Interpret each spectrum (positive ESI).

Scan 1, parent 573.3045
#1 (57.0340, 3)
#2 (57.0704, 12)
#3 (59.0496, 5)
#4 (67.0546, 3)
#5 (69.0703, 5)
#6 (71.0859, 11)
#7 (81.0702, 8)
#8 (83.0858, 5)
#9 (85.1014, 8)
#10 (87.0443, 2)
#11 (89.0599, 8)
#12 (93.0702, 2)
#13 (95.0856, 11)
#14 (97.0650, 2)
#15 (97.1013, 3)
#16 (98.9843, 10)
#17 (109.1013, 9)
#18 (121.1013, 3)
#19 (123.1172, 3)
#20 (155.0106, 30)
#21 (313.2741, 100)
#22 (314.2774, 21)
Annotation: Probably LPI 16:0, C25H49O12P, as [M+H]+. (p = 0.76). Retention 5.0 min.
Fragment ions: m/z 57.0704 C4H9+; m/z 59.0496 C3H7O+; m/z 69.0703 C5H9+; m/z 71.0859 C5H11+; m/z 81.0702 C6H9+; m/z 83.0858 C6H11+; m/z 85.1014 C6H13+; m/z 89.0599 C4H9O2+; m/z 95.0856 C7H11+; m/z 98.9843 H4O4P+; m/z 109.1013 C8H13+; m/z 155.0106 C3H8O5P+; m/z 313.2741 C19H37O3+

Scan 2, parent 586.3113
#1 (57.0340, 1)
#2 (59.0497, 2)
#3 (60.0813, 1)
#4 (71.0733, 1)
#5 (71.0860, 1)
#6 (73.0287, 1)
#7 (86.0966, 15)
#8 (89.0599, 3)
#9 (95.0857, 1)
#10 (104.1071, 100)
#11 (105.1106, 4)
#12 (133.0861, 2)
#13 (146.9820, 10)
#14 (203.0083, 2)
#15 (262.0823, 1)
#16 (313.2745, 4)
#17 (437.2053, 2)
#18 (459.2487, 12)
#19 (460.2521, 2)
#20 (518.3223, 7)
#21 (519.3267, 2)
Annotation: Fragments with one fitting formula: 104.1071 C5H14NO+, 86.0966 C5H12N+. Often a marker: 104.1071 (choline), 86.0966 (leucine or isoleucine immonium); isomers are possible. Retention 5.1 min.

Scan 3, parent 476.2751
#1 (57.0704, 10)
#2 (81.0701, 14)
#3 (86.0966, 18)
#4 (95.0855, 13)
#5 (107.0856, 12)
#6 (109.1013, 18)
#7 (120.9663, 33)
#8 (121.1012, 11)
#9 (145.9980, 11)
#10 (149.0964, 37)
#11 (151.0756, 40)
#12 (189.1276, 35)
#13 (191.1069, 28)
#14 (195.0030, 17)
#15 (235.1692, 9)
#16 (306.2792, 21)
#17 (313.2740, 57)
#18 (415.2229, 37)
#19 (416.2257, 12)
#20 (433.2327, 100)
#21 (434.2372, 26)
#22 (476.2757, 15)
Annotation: Probably LPE 16:0, C21H44NO7P, as [M+Na]+. (p = 0.84). Retention 5.1 min.
Fragment ions: m/z 57.0704 C4H9+; m/z 81.0701 C6H9+; m/z 86.0966 C5H12N+; m/z 95.0855 C7H11+; m/z 107.0856 C8H11+; m/z 109.1013 C8H13+; m/z 145.9980 C2H6NNaO3P+; m/z 149.0964 C10H13O+; m/z 151.0756 C9H11O2+; m/z 189.1276 C13H17O+; m/z 191.1069 C12H15O2+; m/z 195.0030 C3H9NaO6P+; m/z 235.1692 C15H23O2+; m/z 306.2792 C20H36NO+ loss of CH8NaO6P; m/z 313.2740 C19H37O3+ loss of C2H7NNaO4P; m/z 415.2229 C19H37NaO6P+ loss of C2H7NO; m/z 433.2327 C19H39NaO7P+ loss of C2H5N; m/z 476.2757 precursor

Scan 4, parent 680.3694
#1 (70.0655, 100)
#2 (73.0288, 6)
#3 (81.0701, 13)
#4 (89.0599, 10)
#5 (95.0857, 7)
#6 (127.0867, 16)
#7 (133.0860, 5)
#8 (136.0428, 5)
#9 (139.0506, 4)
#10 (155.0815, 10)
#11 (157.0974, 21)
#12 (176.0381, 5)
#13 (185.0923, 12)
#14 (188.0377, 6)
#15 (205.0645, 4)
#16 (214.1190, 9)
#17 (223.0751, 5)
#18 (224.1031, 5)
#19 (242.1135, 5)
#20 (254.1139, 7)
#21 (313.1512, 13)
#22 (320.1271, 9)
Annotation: Ion C33H54N5O8S+, likely [M+H]+ of C33H53N5O8S; structure open. This ion alone may not settle the call. (p = 0.71). Retention 4.9 min.
Fragment ions: m/z 70.0655 C4H8N+; m/z 73.0288 C3H5O2+; m/z 81.0701 C6H9+; m/z 95.0857 C7H11+; m/z 127.0867 C6H11N2O+; m/z 136.0428 C4H10NO2S+; m/z 155.0815 C7H11N2O2+; m/z 157.0974 C7H13N2O2+; m/z 176.0381 C6H10NO3S+; m/z 185.0923 C8H13N2O3+; m/z 188.0377 C7H10NO3S+; m/z 214.1190 C9H16N3O3+; m/z 224.1031 C10H14N3O3+; m/z 242.1135 C10H16N3O4+; m/z 254.1139 C11H16N3O4+; m/z 313.1512 C13H21N4O5+

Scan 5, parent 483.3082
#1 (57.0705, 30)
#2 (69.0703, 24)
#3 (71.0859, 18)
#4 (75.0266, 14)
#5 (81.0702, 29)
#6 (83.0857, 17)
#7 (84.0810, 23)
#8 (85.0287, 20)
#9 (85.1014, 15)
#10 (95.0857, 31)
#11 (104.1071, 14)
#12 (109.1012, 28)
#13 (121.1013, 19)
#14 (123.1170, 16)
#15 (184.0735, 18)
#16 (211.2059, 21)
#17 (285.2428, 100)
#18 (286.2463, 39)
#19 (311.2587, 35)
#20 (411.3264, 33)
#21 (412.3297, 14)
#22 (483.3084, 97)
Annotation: Fragments with one fitting formula: 123.1170 C9H15+, 109.1012 C8H13+, 104.1071 C5H14NO+, 95.0857 C7H11+, 85.1014 C6H13+, 85.0287 C4H5O2+, 84.0810 C5H10N+, 83.0857 C6H11+, 81.0702 C6H9+, 71.0859 C5H11+, 69.0703 C5H9+, 57.0705 C4H9+. Often a marker: 84.0810 (lysine or pipecolate immonium); isomers are possible. Retention 5.0 min.

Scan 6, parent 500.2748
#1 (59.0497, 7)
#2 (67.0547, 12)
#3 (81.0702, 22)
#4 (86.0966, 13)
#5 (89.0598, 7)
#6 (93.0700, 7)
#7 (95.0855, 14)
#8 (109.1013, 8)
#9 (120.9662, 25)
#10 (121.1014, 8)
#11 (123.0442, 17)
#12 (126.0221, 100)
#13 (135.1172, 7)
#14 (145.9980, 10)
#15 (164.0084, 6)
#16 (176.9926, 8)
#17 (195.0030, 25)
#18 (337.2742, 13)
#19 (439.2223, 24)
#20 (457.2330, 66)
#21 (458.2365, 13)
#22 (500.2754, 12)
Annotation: [M+Na]+ of LPE 18:2, C23H44NO7P. A better scan would help confirm this. (p = 0.91). Retention 4.9 min.
Fragment ions: m/z 59.0497 C3H7O+; m/z 67.0547 C5H7+; m/z 81.0702 C6H9+; m/z 86.0966 C5H12N+; m/z 89.0598 C4H9O2+; m/z 93.0700 C7H9+; m/z 95.0855 C7H11+; m/z 109.1013 C8H13+; m/z 123.0442 C7H7O2+; m/z 135.1172 C10H15+; m/z 145.9980 C2H6NNaO3P+; m/z 164.0084 C2H8NNaO4P+; m/z 176.9926 C3H7NaO5P+; m/z 195.0030 C3H9NaO6P+; m/z 337.2742 C21H37O3+ loss of C2H7NNaO4P; m/z 439.2223 C21H37NaO6P+ loss of C2H7NO; m/z 457.2330 C21H39NaO7P+ loss of C2H5N; m/z 500.2754 precursor

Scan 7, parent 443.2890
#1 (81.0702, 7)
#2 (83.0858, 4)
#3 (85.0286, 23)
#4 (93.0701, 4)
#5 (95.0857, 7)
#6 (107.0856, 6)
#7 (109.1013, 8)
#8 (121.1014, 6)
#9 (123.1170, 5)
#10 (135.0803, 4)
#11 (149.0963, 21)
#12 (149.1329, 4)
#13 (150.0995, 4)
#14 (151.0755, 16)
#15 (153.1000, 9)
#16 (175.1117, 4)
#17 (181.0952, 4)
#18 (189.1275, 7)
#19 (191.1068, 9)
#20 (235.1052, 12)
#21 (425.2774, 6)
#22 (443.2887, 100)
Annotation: Losses from the precursor: H2O to 425.2774. Fragments with one fitting formula: 149.1329 C11H17+, 149.0963 C10H13O+, 135.0803 C9H11O+, 123.1170 C9H15+, 109.1013 C8H13+, 107.0856 C8H11+, 95.0857 C7H11+, 93.0701 C7H9+, 85.0286 C4H5O2+, 83.0858 C6H11+, 81.0702 C6H9+. Ranked ion formulas (unconfirmed): C19H44N2O7P+ (91% of fragment height). Retention 5.0 min.

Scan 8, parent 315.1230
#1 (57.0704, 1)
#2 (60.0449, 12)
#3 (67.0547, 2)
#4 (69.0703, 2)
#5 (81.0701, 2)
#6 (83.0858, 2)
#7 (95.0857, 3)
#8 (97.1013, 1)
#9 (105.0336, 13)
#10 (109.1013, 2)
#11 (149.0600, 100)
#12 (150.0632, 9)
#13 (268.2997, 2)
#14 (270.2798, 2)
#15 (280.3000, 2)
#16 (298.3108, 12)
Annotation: [M+H]+ of C18H18O5, probably Diethylene glycol dibenzoate, O=C(OCCOCCOC(=O)c1ccccc1)c1ccccc1. (p = 0.82). Retention 5.1 min.
Ranked candidates for C18H18O5 [M+H]+: 0.82 Diethylene glycol dibenzoate, O=C(OCCOCCOC(=O)c1ccccc1)c1ccccc1; 0.18 none of these
Fragment ions: m/z 105.0336 C7H5O+ benzoyl; m/z 149.0600 C9H9O2+ (piece *CCOC(=O)c1ccccc1)

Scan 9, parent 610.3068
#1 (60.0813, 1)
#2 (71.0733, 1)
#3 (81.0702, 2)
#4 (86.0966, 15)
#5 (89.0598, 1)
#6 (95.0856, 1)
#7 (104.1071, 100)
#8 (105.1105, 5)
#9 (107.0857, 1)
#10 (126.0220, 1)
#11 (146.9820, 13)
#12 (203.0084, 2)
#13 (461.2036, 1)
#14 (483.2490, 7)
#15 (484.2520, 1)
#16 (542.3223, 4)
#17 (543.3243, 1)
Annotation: Fragments with one fitting formula: 104.1071 C5H14NO+, 86.0966 C5H12N+. Often a marker: 104.1071 (choline); isomers are possible. Retention 4.9 min.

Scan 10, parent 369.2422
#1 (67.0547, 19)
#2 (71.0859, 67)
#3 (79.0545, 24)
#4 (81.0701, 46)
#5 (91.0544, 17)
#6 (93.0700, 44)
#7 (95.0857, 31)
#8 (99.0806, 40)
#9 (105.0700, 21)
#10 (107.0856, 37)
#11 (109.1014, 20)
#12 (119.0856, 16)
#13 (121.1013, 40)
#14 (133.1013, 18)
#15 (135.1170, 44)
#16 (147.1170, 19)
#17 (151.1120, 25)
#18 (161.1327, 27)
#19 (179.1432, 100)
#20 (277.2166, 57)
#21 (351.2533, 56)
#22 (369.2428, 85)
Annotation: Ranked ion formulas (unconfirmed): C24H33O3+ (94% of fragment height). Under C24H33O3+: assigned ions: 277.2166 C18H29O2+, 179.1432 C12H19O+, 161.1327 C12H17+, 151.1120 C10H15O+, 147.1170 C11H15+, 135.1170 C10H15+, 133.1013 C10H13+, 119.0856 C9H11+, 109.1014 C8H13+, 107.0856 C8H11+, 105.0700 C8H9+, 99.0806 C6H11O+, 95.0857 C7H11+, 93.0700 C7H9+, 91.0544 C7H7+, 81.0701 C6H9+, 79.0545 C6H7+, 71.0859 C5H11+, 67.0547 C5H7+. Retention 5.0 min.

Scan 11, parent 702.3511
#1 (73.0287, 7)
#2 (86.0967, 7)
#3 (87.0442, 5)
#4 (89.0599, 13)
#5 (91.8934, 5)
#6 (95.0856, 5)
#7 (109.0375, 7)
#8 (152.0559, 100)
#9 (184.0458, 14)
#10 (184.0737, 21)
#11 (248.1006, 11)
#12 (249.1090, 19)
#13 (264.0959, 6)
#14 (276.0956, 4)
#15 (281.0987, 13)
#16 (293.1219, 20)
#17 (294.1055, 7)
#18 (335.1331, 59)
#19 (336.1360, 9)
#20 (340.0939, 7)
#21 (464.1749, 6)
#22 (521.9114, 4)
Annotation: Ion C33H53N5NaO8S+, likely [M+Na]+ of C33H53N5O8S; structure open. A better scan would help confirm this. (p = 0.71). Retention 4.9 min.
Fragment ions: m/z 73.0287 C3H5O2+; m/z 86.0967 C5H12N+; m/z 87.0442 C4H7O2+; m/z 95.0856 C7H11+; m/z 109.0375 C3H6N2NaO+; m/z 152.0559 C4H10NO5+; m/z 184.0458 C4H10NO7+; m/z 184.0737 C10H11NNaO+; m/z 248.1006 C10H15N3NaO3+; m/z 249.1090 C9H17N2O6+; m/z 264.0959 C10H15N3NaO4+; m/z 276.0956 C11H15N3NaO4+; m/z 281.0987 C9H17N2O8+

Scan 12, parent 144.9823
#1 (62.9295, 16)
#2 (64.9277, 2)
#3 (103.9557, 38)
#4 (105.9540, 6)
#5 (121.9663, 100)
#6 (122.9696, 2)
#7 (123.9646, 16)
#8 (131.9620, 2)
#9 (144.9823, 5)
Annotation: Reads as inorganic or metal-containing ion. (p = 0.80). Retention 5.1 min.

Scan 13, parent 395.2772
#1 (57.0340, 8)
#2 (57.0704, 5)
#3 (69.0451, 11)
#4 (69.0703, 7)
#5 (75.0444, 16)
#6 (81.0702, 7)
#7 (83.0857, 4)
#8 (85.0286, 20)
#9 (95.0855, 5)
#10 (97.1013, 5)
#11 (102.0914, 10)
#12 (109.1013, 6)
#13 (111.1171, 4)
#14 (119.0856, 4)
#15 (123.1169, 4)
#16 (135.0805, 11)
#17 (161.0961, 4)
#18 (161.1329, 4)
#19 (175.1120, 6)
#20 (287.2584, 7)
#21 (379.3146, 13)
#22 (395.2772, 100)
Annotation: Best ion formula, uncertain: C21H40NaO5+. This ion alone may not settle the call. (p = 0.74). Retention 5.0 min.
Fragment ions: m/z 57.0340 C3H5O+; m/z 57.0704 C4H9+; m/z 69.0703 C5H9+; m/z 75.0444 C3H7O2+; m/z 81.0702 C6H9+; m/z 83.0857 C6H11+; m/z 85.0286 C4H5O2+; m/z 95.0855 C7H11+; m/z 97.1013 C7H13+; m/z 109.1013 C8H13+; m/z 111.1171 C8H15+; m/z 119.0856 C9H11+; m/z 123.1169 C9H15+; m/z 135.0805 C9H11O+; m/z 161.0961 C11H13O+; m/z 161.1329 C12H17+; m/z 175.1120 C12H15O+; m/z 287.2584 C17H35O3+ loss of C4H5NaO2; m/z 395.2772 precursor

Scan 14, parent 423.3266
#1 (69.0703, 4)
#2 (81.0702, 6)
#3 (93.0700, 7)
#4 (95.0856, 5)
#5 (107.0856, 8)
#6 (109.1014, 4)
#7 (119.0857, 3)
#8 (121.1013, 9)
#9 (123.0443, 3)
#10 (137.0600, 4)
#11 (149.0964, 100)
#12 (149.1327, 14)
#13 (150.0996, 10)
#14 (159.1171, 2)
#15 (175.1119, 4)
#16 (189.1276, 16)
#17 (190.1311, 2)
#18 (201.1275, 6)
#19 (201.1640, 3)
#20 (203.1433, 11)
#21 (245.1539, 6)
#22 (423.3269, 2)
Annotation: The ion is C29H43O2+. A better scan would help confirm this. (p = 0.97). Retention 4.8 min.
Fragment ions: m/z 69.0703 C5H9+; m/z 81.0702 C6H9+; m/z 93.0700 C7H9+; m/z 95.0856 C7H11+; m/z 107.0856 C8H11+; m/z 109.1014 C8H13+; m/z 149.0964 C10H13O+; m/z 149.1327 C11H17+; m/z 189.1276 C13H17O+; m/z 201.1275 C14H17O+; m/z 203.1433 C14H19O+; m/z 245.1539 C16H21O2+ loss of C13H22; m/z 423.3269 precursor

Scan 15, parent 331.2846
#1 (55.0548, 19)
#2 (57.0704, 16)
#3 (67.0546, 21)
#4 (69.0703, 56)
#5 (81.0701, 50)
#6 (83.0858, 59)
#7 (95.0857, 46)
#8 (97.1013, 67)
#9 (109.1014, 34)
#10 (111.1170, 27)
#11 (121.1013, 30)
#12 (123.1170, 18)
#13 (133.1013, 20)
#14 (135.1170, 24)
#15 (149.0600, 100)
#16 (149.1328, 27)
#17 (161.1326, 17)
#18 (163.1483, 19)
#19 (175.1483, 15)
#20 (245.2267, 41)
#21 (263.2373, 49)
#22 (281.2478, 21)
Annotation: Ion C19H39O4+, likely [M+H]+ of C19H38O4; structure open. (p = 0.99). Retention 5.0 min.
Ranked candidates for C19H38O4 [M+H]+: 0.14 methyl 9,18-dihydroxyoctadecanoate, COC(=O)CCCCCCCC(O)CCCCCCCCCO; 0.13 methyl 10,18-dihydroxyoctadecanoate, COC(=O)CCCCCCCCC(O)CCCCCCCCO; 0.04 methyl 9,10-dihydroxyoctadecanoate, CCCCCCCCC(O)C(O)CCCCCCCC(=O)OC; 0.69 none of these
Fragment ions: m/z 55.0548 C4H7+; m/z 57.0704 C4H9+; m/z 67.0546 C5H7+; m/z 69.0703 C5H9+; m/z 81.0701 C6H9+; m/z 83.0858 C6H11+; m/z 95.0857 C7H11+; m/z 97.1013 C7H13+; m/z 109.1014 C8H13+; m/z 111.1170 C8H15+; m/z 123.1170 C9H15+; m/z 133.1013 C10H13+ loss of C9H26O4; m/z 135.1170 C10H15+ loss of C9H24O4; m/z 149.1328 C11H17+ loss of C8H22O4; m/z 161.1326 C12H17+ loss of C7H22O4; m/z 163.1483 C12H19+ loss of C7H20O4; m/z 175.1483 C13H19+ loss of C6H20O4; m/z 245.2267 C18H29+ loss of CH10O4; m/z 263.2373 C18H31O+ loss of CH8O3; m/z 281.2478 C18H33O2+ loss of CH6O2

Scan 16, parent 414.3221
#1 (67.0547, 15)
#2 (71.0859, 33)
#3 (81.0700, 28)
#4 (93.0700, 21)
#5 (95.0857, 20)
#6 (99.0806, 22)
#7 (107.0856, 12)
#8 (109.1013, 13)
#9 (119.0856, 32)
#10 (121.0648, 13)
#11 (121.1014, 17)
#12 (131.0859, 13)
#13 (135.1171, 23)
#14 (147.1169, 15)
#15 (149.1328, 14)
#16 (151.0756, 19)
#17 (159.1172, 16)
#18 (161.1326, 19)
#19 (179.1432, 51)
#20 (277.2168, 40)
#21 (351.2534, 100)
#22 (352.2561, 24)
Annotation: Ion C23H44NO5+, likely [M+NH4]+ of C23H40O5; structure open. (p = 0.86). Retention 5.0 min.
Fragment ions: m/z 67.0547 C5H7+; m/z 71.0859 C5H11+; m/z 81.0700 C6H9+; m/z 93.0700 C7H9+; m/z 95.0857 C7H11+; m/z 99.0806 C6H11O+; m/z 107.0856 C8H11+; m/z 109.1013 C8H13+; m/z 119.0856 C9H11+; m/z 121.0648 C8H9O+; m/z 131.0859 C10H11+; m/z 135.1171 C10H15+; m/z 147.1169 C11H15+; m/z 149.1328 C11H17+; m/z 151.0756 C9H11O2+; m/z 159.1172 C12H15+; m/z 161.1326 C12H17+; m/z 179.1432 C12H19O+; m/z 351.2534 C21H35O4+ loss of C2H9NO

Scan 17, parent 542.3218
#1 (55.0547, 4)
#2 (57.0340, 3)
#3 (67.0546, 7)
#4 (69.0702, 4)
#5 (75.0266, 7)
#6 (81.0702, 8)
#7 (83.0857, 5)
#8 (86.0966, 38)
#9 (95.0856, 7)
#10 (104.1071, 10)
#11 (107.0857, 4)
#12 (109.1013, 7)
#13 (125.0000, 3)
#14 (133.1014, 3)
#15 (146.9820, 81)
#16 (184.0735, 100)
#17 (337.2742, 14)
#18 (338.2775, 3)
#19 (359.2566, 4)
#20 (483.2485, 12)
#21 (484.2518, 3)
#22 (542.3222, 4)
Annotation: Best ion formula, uncertain: C26H50NNaO7P+. Likely class: Glycerophospholipids. (p = 0.84). Retention 4.9 min.
Fragment ions: m/z 55.0547 C4H7+; m/z 67.0546 C5H7+; m/z 69.0702 C5H9+; m/z 81.0702 C6H9+; m/z 83.0857 C6H11+; m/z 86.0966 C5H12N+; m/z 95.0856 C7H11+; m/z 104.1071 C5H14NO+; m/z 107.0857 C8H11+; m/z 109.1013 C8H13+; m/z 146.9820 C2H5NaO4P+; m/z 337.2742 C21H37O3+; m/z 359.2566 C21H36NaO3+ loss of C5H14NO4P; m/z 483.2485 C23H41NaO7P+ loss of C3H9N; m/z 542.3222 precursor

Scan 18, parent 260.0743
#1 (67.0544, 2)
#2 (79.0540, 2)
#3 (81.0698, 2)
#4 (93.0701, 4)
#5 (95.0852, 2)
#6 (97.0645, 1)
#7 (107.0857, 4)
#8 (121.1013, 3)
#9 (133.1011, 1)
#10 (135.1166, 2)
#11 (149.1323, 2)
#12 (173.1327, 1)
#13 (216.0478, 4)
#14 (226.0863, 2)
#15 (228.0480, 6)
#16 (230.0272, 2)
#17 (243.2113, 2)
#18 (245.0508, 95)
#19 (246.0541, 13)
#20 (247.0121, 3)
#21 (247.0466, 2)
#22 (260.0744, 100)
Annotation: Best ion formula, uncertain: C14H14NO2S+. (p = 0.53). Retention 4.9 min.
Fragment ions: m/z 107.0857 C8H11+ loss of C6H3NO2S; m/z 228.0480 C13H10NOS+ loss of CH4O; m/z 245.0508 C13H11NO2S+•; m/z 260.0744 precursor

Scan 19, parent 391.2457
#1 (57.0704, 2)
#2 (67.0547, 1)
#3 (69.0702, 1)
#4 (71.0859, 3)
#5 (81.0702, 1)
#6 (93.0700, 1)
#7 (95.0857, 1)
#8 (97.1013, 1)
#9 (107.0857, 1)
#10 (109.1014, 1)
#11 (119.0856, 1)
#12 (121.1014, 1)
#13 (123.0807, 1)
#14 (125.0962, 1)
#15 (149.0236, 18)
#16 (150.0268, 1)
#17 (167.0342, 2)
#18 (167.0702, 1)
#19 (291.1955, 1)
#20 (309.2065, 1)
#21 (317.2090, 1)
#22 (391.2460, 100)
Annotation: Ion C21H36NaO5+, likely [M+Na]+ of C21H36O5; structure open. A better scan would help confirm this. (p = 0.88). Retention 5.1 min.
Fragment ions: m/z 57.0704 C4H9+; m/z 69.0702 C5H9+; m/z 71.0859 C5H11+; m/z 81.0702 C6H9+; m/z 93.0700 C7H9+; m/z 95.0857 C7H11+; m/z 97.1013 C7H13+; m/z 125.0962 C8H13O+; m/z 149.0236 C8H5O3+; m/z 167.0342 C8H7O4+; m/z 167.0702 C9H11O3+; m/z 309.2065 C18H29O4+ loss of C3H7NaO; m/z 317.2090 C18H30NaO3+ loss of C3H6O2; m/z 391.2460 precursor

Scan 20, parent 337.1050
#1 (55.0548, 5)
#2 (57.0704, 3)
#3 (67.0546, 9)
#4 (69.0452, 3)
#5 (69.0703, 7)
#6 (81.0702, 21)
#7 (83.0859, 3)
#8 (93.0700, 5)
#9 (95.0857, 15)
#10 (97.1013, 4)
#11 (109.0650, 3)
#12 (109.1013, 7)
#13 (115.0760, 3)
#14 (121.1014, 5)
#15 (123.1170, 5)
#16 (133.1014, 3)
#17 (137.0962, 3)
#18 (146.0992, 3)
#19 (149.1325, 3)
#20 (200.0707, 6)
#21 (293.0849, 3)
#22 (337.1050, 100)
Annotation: Ion C18H18NaO5+, likely [M+Na]+ of C18H18O5; structure open. (p = 0.73). Retention 5.0 min.
Fragment ions: m/z 55.0548 C4H7+; m/z 57.0704 C4H9+; m/z 67.0546 C5H7+; m/z 69.0703 C5H9+; m/z 81.0702 C6H9+; m/z 83.0859 C6H11+; m/z 93.0700 C7H9+; m/z 95.0857 C7H11+; m/z 97.1013 C7H13+; m/z 109.0650 C7H9O+; m/z 109.1013 C8H13+; m/z 115.0760 C6H11O2+; m/z 133.1014 C10H13+; m/z 137.0962 C9H13O+; m/z 337.1050 precursor

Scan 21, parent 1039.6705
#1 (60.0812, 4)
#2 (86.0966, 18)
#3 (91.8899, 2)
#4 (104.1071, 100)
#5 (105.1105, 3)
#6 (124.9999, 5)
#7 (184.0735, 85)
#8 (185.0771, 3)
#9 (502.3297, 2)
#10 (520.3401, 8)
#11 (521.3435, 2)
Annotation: Best ion formula, uncertain: C52H101N2O14P2+. Likely class: Glycerophospholipids. (p = 0.84). Retention 4.9 min.
Fragment ions: m/z 60.0812 C3H10N+; m/z 86.0966 C5H12N+; m/z 104.1071 C5H14NO+; m/z 124.9999 C2H6O4P+; m/z 184.0735 C5H15NO4P+

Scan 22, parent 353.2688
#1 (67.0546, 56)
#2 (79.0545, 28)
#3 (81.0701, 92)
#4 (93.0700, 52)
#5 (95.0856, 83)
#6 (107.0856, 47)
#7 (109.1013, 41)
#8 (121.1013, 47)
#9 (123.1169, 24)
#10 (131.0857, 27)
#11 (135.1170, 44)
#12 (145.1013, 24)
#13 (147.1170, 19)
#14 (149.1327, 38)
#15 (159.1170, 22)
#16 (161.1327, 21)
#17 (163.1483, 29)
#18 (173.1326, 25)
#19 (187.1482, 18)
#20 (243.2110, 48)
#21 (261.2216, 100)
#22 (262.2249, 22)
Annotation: Tentatively the lipid MG 18:3 (C21H36O4, [M+H]+). (p = 0.57). Retention 4.8 min.
Fragment ions: m/z 67.0546 C5H7+; m/z 79.0545 C6H7+; m/z 81.0701 C6H9+; m/z 93.0700 C7H9+; m/z 95.0856 C7H11+; m/z 107.0856 C8H11+; m/z 109.1013 C8H13+; m/z 123.1169 C9H15+; m/z 131.0857 C10H11+; m/z 135.1170 C10H15+; m/z 145.1013 C11H13+; m/z 147.1170 C11H15+; m/z 149.1327 C11H17+; m/z 159.1170 C12H15+ loss of C9H22O4; m/z 161.1327 C12H17+ loss of C9H20O4; m/z 163.1483 C12H19+ loss of C9H18O4; m/z 173.1326 C13H17+ loss of C8H20O4; m/z 187.1482 C14H19+ loss of C7H18O4; m/z 243.2110 C18H27+ loss of C3H10O4; m/z 261.2216 C18H29O+ loss of C3H8O3

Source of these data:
Organism: Mus musculus
Acquired on: Q Exactive
Method: C18 positive mode DDA Q Exactive
Material: feces
Dataset: Maternal Infant Mouse Antibiotics
Tags: antibiotics, milk
